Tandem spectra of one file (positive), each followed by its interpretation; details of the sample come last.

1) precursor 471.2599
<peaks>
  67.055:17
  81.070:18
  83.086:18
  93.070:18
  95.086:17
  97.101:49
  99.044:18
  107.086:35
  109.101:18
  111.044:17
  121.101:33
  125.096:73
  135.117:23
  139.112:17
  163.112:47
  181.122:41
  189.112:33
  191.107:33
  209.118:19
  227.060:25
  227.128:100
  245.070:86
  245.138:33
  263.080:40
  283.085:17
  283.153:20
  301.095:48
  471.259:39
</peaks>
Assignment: Ion C24H39O9+, likely [M+H]+ of C24H38O9; structure open. (p = 0.76). RT = 243 s.
Peak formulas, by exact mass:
- m/z 67.055 C5H7+
- m/z 81.070 C6H9+
- m/z 83.086 C6H11+
- m/z 93.070 C7H9+
- m/z 95.086 C7H11+
- m/z 97.101 C7H13+
- m/z 99.044 C5H7O2+
- m/z 107.086 C8H11+
- m/z 109.101 C8H13+
- m/z 111.044 C6H7O2+
- m/z 135.117 C10H15+
- m/z 139.112 C9H15O+
- m/z 163.112 C11H15O+
- m/z 181.122 C11H17O2+
- m/z 189.112 C9H17O4+
- m/z 191.107 C12H15O2+
- m/z 209.118 C12H17O3+
- m/z 227.128 C12H19O4+
- m/z 245.138 C12H21O5+
- m/z 283.153 C15H23O5+ (loss of C9H16O4)
- m/z 471.259 C24H39O9+ precursor

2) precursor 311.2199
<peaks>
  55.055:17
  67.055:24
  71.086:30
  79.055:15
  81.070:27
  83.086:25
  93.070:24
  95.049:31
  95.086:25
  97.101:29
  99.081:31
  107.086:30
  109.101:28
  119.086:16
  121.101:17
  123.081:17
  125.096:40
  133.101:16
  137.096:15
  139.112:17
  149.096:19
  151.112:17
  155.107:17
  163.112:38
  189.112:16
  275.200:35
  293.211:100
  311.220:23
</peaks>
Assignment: Ion formula C18H31O4+; adduct and structure open. A better scan would help confirm this. (p = 0.94). RT = 241 s.
Peak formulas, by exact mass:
- m/z 55.055 C4H7+
- m/z 67.055 C5H7+
- m/z 71.086 C5H11+
- m/z 79.055 C6H7+
- m/z 81.070 C6H9+
- m/z 83.086 C6H11+
- m/z 93.070 C7H9+
- m/z 95.049 C6H7O+
- m/z 95.086 C7H11+
- m/z 97.101 C7H13+
- m/z 99.081 C6H11O+
- m/z 107.086 C8H11+
- m/z 109.101 C8H13+
- m/z 119.086 C9H11+ (loss of C9H20O4)
- m/z 137.096 C9H13O+ (loss of C9H18O3)
- m/z 139.112 C9H15O+ (loss of C9H16O3)
- m/z 149.096 C10H13O+ (loss of C8H18O3)
- m/z 151.112 C10H15O+ (loss of C8H16O3)
- m/z 155.107 C9H15O2+ (loss of C9H16O2)
- m/z 163.112 C11H15O+ (loss of C7H16O3)
- m/z 189.112 C9H17O4+ (loss of C9H14)
- m/z 275.200 C18H27O2+ (loss of 2 H2O)
- m/z 293.211 C18H29O3+ (loss of H2O)
- m/z 311.220 C18H31O4+ precursor

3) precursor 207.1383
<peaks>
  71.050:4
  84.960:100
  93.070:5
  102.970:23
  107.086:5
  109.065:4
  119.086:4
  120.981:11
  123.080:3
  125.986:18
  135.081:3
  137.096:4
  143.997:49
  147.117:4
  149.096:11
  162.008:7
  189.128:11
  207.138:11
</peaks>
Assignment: Ion C13H19O2+, likely [M+H]+ of C13H18O2; structure open. Much of the strong signal is not assigned to this ion. RT = 245 s

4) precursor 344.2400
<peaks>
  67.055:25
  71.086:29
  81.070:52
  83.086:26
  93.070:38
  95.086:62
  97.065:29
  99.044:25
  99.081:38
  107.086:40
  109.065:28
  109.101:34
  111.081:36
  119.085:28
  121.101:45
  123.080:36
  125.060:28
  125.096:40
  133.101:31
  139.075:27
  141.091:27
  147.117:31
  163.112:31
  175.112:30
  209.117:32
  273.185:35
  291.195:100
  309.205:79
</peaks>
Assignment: Tentative composition C16H35NNaO5+. This ion alone may not settle the call. (p = 0.81). RT = 241 s.
Peak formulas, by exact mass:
- m/z 67.055 C5H7+
- m/z 71.086 C5H11+
- m/z 81.070 C6H9+
- m/z 83.086 C6H11+
- m/z 93.070 C7H9+
- m/z 95.086 C7H11+
- m/z 97.065 C6H9O+
- m/z 99.044 C5H7O2+
- m/z 99.081 C6H11O+
- m/z 107.086 C8H11+
- m/z 109.065 C7H9O+
- m/z 109.101 C8H13+
- m/z 111.081 C7H11O+
- m/z 119.085 C9H11+
- m/z 125.060 C7H9O2+
- m/z 139.075 C8H11O2+
- m/z 141.091 C8H13O2+
- m/z 147.117 C11H15+ (loss of C5H20NNaO5)
- m/z 163.112 C11H15O+ (loss of C5H20NNaO4)
- m/z 175.112 C12H15O+ (loss of C4H20NNaO4)

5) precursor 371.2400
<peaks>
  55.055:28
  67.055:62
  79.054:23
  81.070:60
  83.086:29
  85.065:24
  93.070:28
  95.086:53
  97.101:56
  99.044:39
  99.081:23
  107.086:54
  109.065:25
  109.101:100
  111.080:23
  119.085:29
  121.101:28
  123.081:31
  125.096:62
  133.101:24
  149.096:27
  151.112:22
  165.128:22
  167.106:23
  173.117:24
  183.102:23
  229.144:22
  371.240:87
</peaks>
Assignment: Ion C18H36NaO6+, likely [M+Na]+ of C18H36O6; structure open. This ion alone may not settle the call. (p = 0.80). RT = 244 s.
Peak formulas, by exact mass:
- m/z 55.055 C4H7+
- m/z 67.055 C5H7+
- m/z 79.054 C6H7+
- m/z 81.070 C6H9+
- m/z 83.086 C6H11+
- m/z 85.065 C5H9O+
- m/z 93.070 C7H9+
- m/z 95.086 C7H11+
- m/z 97.101 C7H13+
- m/z 99.044 C5H7O2+
- m/z 99.081 C6H11O+
- m/z 107.086 C8H11+
- m/z 109.065 C7H9O+
- m/z 109.101 C8H13+
- m/z 111.080 C7H11O+
- m/z 119.085 C9H11+
- m/z 149.096 C10H13O+
- m/z 151.112 C10H15O+
- m/z 165.128 C11H17O+
- m/z 167.106 C10H15O2+
- m/z 173.117 C9H17O3+ (loss of C9H19NaO3)
- m/z 183.102 C10H15O3+ (loss of C8H21NaO3)
- m/z 229.144 C12H21O4+ (loss of C6H15NaO2)
- m/z 371.240 C18H36NaO6+ precursor

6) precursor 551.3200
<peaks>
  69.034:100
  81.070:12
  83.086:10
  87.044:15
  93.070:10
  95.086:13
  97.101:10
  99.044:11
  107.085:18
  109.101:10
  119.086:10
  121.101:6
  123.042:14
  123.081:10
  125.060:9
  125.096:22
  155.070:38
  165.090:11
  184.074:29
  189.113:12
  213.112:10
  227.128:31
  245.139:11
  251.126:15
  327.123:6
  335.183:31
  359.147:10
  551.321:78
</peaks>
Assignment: Low-mass fragments fit 119.086 C9H11+, 109.101 C8H13+, 107.085 C8H11+, 99.044 C5H7O2+, 97.101 C7H13+, 95.086 C7H11+, 93.070 C7H9+, 87.044 C4H7O2+, 83.086 C6H11+, 81.070 C6H9+, 69.034 C4H5O+. Formula candidates: C28H48NaO9+, score 0.19. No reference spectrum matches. RT = 243 s

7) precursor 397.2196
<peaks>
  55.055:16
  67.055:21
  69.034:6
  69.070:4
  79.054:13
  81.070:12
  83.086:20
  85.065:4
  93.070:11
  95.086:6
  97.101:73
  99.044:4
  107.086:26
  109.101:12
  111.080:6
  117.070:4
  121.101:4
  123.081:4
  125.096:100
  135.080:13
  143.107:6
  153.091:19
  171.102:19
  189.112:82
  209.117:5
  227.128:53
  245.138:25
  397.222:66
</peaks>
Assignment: Tentative composition C19H34NaO7+. This ion alone may not settle the call. (p = 0.84). RT = 240 s.
Peak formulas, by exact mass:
- m/z 55.055 C4H7+
- m/z 67.055 C5H7+
- m/z 69.034 C4H5O+
- m/z 69.070 C5H9+
- m/z 79.054 C6H7+
- m/z 81.070 C6H9+
- m/z 83.086 C6H11+
- m/z 93.070 C7H9+
- m/z 95.086 C7H11+
- m/z 97.101 C7H13+
- m/z 99.044 C5H7O2+
- m/z 107.086 C8H11+
- m/z 109.101 C8H13+
- m/z 111.080 C7H11O+
- m/z 143.107 C8H15O2+
- m/z 153.091 C9H13O2+
- m/z 171.102 C9H15O3+
- m/z 189.112 C9H17O4+
- m/z 209.117 C12H17O3+ (loss of C7H17NaO4)
- m/z 227.128 C12H19O4+ (loss of C7H15NaO3)
- m/z 245.138 C12H21O5+ (loss of C7H13NaO2)
- m/z 397.222 C19H34NaO7+ precursor

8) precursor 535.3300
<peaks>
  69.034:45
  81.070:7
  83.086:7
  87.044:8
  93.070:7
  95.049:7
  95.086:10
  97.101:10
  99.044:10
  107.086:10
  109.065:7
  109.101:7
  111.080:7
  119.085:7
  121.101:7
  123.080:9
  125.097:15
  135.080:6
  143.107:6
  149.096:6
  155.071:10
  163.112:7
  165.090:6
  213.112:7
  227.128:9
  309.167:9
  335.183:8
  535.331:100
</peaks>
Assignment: Low-mass fragments fit 155.071 C8H11O3+, 149.096 C10H13O+, 143.107 C8H15O2+, 119.085 C9H11+, 109.101 C8H13+, 107.086 C8H11+, 97.101 C7H13+, 95.086 C7H11+, 93.070 C7H9+, 87.044 C4H7O2+, 83.086 C6H11+, 81.070 C6H9+, 69.034 C4H5O+. No confident formula. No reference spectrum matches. RT = 242 s

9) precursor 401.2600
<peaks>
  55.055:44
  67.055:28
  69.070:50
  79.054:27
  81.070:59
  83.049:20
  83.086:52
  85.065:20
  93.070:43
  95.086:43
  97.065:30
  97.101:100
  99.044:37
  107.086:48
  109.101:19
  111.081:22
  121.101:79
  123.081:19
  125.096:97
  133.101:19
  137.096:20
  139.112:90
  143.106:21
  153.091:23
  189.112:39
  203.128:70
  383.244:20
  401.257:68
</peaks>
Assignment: Low-mass fragments fit 137.096 C9H13O+, 111.081 C7H11O+, 109.101 C8H13+, 107.086 C8H11+, 97.101 C7H13+, 97.065 C6H9O+, 95.086 C7H11+, 93.070 C7H9+, 85.065 C5H9O+, 83.086 C6H11+, 83.049 C5H7O+, 81.070 C6H9+, 79.054 C6H7+, 69.070 C5H9+, 67.055 C5H7+, 55.055 C4H7+. No confident formula. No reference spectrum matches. RT = 244 s

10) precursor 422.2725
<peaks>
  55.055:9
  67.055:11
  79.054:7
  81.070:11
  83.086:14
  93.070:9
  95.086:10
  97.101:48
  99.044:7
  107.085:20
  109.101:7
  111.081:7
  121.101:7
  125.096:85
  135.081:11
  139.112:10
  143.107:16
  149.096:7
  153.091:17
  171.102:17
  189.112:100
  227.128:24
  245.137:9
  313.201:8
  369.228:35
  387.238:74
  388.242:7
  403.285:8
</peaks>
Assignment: Ion C20H40NO8+, likely [M+NH4]+ of C20H36O8; structure open. A better scan would help confirm this. (p = 0.75). RT = 246 s.
Peak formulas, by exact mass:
- m/z 55.055 C4H7+
- m/z 67.055 C5H7+
- m/z 79.054 C6H7+
- m/z 81.070 C6H9+
- m/z 83.086 C6H11+
- m/z 93.070 C7H9+
- m/z 95.086 C7H11+
- m/z 97.101 C7H13+
- m/z 99.044 C5H7O2+
- m/z 107.085 C8H11+
- m/z 109.101 C8H13+
- m/z 111.081 C7H11O+
- m/z 139.112 C9H15O+
- m/z 143.107 C8H15O2+
- m/z 149.096 C10H13O+
- m/z 153.091 C9H13O2+
- m/z 171.102 C9H15O3+
- m/z 189.112 C9H17O4+
- m/z 227.128 C12H19O4+ (loss of C8H21NO4)
- m/z 245.137 C12H21O5+ (loss of C8H19NO3)
- m/z 313.201 C17H29O5+ (loss of C3H11NO3)
- m/z 369.228 C20H33O6+ (loss of 2 H2O + NH3)
- m/z 387.238 C20H35O7+ (loss of H2O + NH3)

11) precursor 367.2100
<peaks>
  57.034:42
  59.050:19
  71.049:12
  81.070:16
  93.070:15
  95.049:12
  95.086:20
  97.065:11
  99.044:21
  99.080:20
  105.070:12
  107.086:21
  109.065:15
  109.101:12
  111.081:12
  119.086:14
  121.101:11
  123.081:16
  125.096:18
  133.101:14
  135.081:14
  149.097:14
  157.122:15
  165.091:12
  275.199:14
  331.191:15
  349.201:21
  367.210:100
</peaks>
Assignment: Ion formula C20H31O6+; adduct and structure open. A better scan would help confirm this. (p = 0.91). RT = 247 s.
Peak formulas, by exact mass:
- m/z 57.034 C3H5O+
- m/z 59.050 C3H7O+
- m/z 71.049 C4H7O+
- m/z 81.070 C6H9+
- m/z 93.070 C7H9+
- m/z 95.049 C6H7O+
- m/z 95.086 C7H11+
- m/z 97.065 C6H9O+
- m/z 99.044 C5H7O2+
- m/z 99.080 C6H11O+
- m/z 105.070 C8H9+
- m/z 107.086 C8H11+
- m/z 109.065 C7H9O+
- m/z 109.101 C8H13+
- m/z 111.081 C7H11O+
- m/z 119.086 C9H11+
- m/z 149.097 C10H13O+
- m/z 157.122 C9H17O2+
- m/z 165.091 C10H13O2+
- m/z 275.199 C18H27O2+ (loss of C2H4O4)
- m/z 331.191 C20H27O4+ (loss of 2 H2O)
- m/z 349.201 C20H29O5+ (loss of H2O)
- m/z 367.210 C20H31O6+ precursor

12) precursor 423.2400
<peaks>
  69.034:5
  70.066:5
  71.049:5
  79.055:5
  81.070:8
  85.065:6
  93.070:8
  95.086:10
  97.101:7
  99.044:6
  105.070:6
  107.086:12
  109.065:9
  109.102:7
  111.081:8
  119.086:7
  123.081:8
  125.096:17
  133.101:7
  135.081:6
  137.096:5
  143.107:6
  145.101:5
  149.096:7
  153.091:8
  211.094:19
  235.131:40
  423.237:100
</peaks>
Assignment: Low-mass fragments fit 149.096 C10H13O+, 145.101 C11H13+, 143.107 C8H15O2+, 119.086 C9H11+, 111.081 C7H11O+, 109.102 C8H13+, 107.086 C8H11+, 105.070 C8H9+, 99.044 C5H7O2+, 97.101 C7H13+, 95.086 C7H11+, 93.070 C7H9+, 85.065 C5H9O+, 81.070 C6H9+, 79.055 C6H7+, 71.049 C4H7O+, 70.066 C4H8N+, 69.034 C4H5O+. No confident formula. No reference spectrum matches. RT = 241 s

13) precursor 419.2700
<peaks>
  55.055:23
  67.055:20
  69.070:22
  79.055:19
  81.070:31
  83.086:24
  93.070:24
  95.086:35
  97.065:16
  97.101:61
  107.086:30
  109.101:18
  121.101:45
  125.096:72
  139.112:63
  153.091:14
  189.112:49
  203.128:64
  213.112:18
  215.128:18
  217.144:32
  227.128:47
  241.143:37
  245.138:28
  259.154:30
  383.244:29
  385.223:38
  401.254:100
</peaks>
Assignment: Low-mass fragments fit 109.101 C8H13+, 107.086 C8H11+, 97.101 C7H13+, 95.086 C7H11+, 93.070 C7H9+, 83.086 C6H11+, 81.070 C6H9+, 79.055 C6H7+, 69.070 C5H9+, 67.055 C5H7+, 55.055 C4H7+. No confident formula. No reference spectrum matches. RT = 245 s

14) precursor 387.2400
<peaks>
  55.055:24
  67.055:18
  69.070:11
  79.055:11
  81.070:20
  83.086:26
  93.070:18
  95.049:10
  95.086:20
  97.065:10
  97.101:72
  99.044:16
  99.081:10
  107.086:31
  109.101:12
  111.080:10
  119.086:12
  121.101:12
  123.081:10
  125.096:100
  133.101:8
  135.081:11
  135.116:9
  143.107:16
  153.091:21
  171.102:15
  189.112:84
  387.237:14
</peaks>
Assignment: Tentative composition C20H35O7+. (p = 0.76). RT = 246 s.
Peak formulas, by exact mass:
- m/z 55.055 C4H7+
- m/z 67.055 C5H7+
- m/z 69.070 C5H9+
- m/z 79.055 C6H7+
- m/z 81.070 C6H9+
- m/z 83.086 C6H11+
- m/z 93.070 C7H9+
- m/z 95.049 C6H7O+
- m/z 95.086 C7H11+
- m/z 97.065 C6H9O+
- m/z 97.101 C7H13+
- m/z 99.044 C5H7O2+
- m/z 99.081 C6H11O+
- m/z 107.086 C8H11+
- m/z 109.101 C8H13+
- m/z 111.080 C7H11O+
- m/z 119.086 C9H11+
- m/z 135.116 C10H15+
- m/z 143.107 C8H15O2+
- m/z 153.091 C9H13O2+
- m/z 171.102 C9H15O3+
- m/z 189.112 C9H17O4+ (loss of C11H18O3)
- m/z 387.237 C20H35O7+ precursor

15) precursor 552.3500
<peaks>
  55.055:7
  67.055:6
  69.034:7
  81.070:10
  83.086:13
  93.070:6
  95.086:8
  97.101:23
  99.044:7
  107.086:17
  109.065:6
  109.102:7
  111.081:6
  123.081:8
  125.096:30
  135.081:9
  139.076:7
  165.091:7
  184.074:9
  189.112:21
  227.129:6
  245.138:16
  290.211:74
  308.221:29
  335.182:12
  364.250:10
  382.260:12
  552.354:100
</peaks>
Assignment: Low-mass fragments fit 111.081 C7H11O+, 109.102 C8H13+, 109.065 C7H9O+, 107.086 C8H11+, 97.101 C7H13+, 95.086 C7H11+, 93.070 C7H9+, 83.086 C6H11+, 81.070 C6H9+, 69.034 C4H5O+, 67.055 C5H7+, 55.055 C4H7+. No confident formula. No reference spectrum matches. RT = 248 s

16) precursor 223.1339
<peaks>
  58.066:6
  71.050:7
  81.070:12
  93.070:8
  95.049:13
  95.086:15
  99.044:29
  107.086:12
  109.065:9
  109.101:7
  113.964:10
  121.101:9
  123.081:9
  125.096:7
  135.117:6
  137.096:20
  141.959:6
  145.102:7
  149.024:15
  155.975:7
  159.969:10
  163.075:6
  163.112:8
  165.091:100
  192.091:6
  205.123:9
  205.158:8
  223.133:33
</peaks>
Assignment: Ion C13H19O3+, likely [M+H]+ of C13H18O3; structure open. (p = 0.88). RT = 239 s.
Peak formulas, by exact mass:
- m/z 71.050 C4H7O+ (loss of C9H12O2)
- m/z 81.070 C6H9+ (loss of C7H10O3)
- m/z 93.070 C7H9+ (loss of C6H10O3)
- m/z 95.049 C6H7O+ (loss of C7H12O2)
- m/z 95.086 C7H11+ (loss of C6H8O3)
- m/z 99.044 C5H7O2+ (loss of C8H12O)
- m/z 107.086 C8H11+ (loss of C5H8O3)
- m/z 109.065 C7H9O+ (loss of C6H10O2)
- m/z 109.101 C8H13+ (loss of C5H6O3)
- m/z 135.117 C10H15+ (loss of C3H4O3)
- m/z 137.096 C9H13O+ (loss of C4H6O2)
- m/z 145.102 C11H13+ (loss of C2H6O3)
- m/z 163.075 C10H11O2+ (loss of C3H8O)
- m/z 163.112 C11H15O+ (loss of C2H4O2)
- m/z 165.091 C10H13O2+ (loss of C3H6O)
- m/z 205.123 C13H17O2+ (loss of H2O)
- m/z 223.133 C13H19O3+ precursor
Possible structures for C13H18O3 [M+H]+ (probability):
- 2,5,7,8-tetramethyl-3,4-dihydrochromene-2,6-diol, Cc1c(C)c2c(c(C)c1O)CCC(C)(O)O2 (10%)
- something else (90%)

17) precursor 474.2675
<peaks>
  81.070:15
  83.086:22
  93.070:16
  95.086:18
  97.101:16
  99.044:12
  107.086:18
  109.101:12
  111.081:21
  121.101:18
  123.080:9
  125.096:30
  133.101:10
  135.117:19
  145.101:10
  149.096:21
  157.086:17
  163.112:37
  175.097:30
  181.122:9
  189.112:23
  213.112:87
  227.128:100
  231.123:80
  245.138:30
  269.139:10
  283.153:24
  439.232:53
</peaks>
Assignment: Tentative composition C23H40NO9+. A better scan would help confirm this. (p = 0.64). RT = 247 s.
Peak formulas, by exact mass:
- m/z 81.070 C6H9+
- m/z 83.086 C6H11+
- m/z 93.070 C7H9+
- m/z 95.086 C7H11+
- m/z 97.101 C7H13+
- m/z 99.044 C5H7O2+
- m/z 107.086 C8H11+
- m/z 109.101 C8H13+
- m/z 111.081 C7H11O+
- m/z 135.117 C10H15+
- m/z 145.101 C11H13+
- m/z 149.096 C10H13O+
- m/z 157.086 C8H13O3+
- m/z 163.112 C11H15O+
- m/z 175.097 C8H15O4+
- m/z 181.122 C11H17O2+
- m/z 189.112 C9H17O4+
- m/z 213.112 C11H17O4+
- m/z 227.128 C12H19O4+
- m/z 231.123 C11H19O5+
- m/z 245.138 C12H21O5+
- m/z 269.139 C14H21O5+
- m/z 283.153 C15H23O5+ (loss of C8H17NO4)
- m/z 439.232 C23H35O8+ (loss of H2O + NH3)

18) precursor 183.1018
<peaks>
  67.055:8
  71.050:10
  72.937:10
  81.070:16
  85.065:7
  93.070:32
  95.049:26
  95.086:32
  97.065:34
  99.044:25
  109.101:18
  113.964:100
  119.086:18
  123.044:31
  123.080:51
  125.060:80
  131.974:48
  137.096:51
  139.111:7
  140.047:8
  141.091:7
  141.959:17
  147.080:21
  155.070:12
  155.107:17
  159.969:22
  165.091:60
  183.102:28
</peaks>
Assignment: Ion C10H15O3+, likely [M+H]+ of C10H14O3; structure open. (p = 0.83). RT = 243 s.
Peak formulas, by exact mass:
- m/z 67.055 C5H7+ (loss of C5H8O3)
- m/z 71.050 C4H7O+ (loss of C6H8O2)
- m/z 81.070 C6H9+ (loss of C4H6O3)
- m/z 85.065 C5H9O+ (loss of C5H6O2)
- m/z 93.070 C7H9+ (loss of C3H6O3)
- m/z 95.049 C6H7O+ (loss of C4H8O2)
- m/z 95.086 C7H11+ (loss of C3H4O3)
- m/z 97.065 C6H9O+ (loss of C4H6O2)
- m/z 99.044 C5H7O2+ (loss of C5H8O)
- m/z 109.101 C8H13+ (loss of C2H2O3)
- m/z 119.086 C9H11+ (loss of CH2O2 + H2O)
- m/z 123.044 C7H7O2+ (loss of C3H8O)
- m/z 125.060 C7H9O2+ (loss of C3H6O)
- m/z 137.096 C9H13O+ (loss of CH2O2)
- m/z 139.111 C9H15O+ (loss of CO2)
- m/z 141.091 C8H13O2+ (loss of C2H2O)
- m/z 147.080 C10H11O+ (loss of 2 H2O)
- m/z 155.070 C8H11O3+ (loss of C2H4)
- m/z 155.107 C9H15O2+ (loss of CO)
- m/z 165.091 C10H13O2+ (loss of H2O)
- m/z 183.102 C10H15O3+ precursor

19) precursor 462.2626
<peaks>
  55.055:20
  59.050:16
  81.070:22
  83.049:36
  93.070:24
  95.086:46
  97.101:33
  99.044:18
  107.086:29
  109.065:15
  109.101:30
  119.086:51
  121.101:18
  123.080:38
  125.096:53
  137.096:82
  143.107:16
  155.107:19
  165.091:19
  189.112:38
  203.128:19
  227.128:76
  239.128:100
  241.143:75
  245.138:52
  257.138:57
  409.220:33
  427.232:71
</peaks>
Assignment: Low-mass fragments fit 143.107 C8H15O2+, 119.086 C9H11+, 109.101 C8H13+, 109.065 C7H9O+, 107.086 C8H11+, 97.101 C7H13+, 95.086 C7H11+, 93.070 C7H9+, 83.049 C5H7O+, 81.070 C6H9+, 59.050 C3H7O+, 55.055 C4H7+. No confident formula. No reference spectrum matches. RT = 244 s

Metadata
Organism or sample type: Homo sapiens
Mass spectrometer: Q Exactive
Preparation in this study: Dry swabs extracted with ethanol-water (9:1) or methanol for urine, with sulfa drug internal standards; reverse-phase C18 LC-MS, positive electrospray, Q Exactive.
Material: anal region
Method: C18 positive ESI, Q Exactive
Clinical group: healthy
Extract: ethanol-water (9:1)
Data set: Amerindians UrbanizationGradient
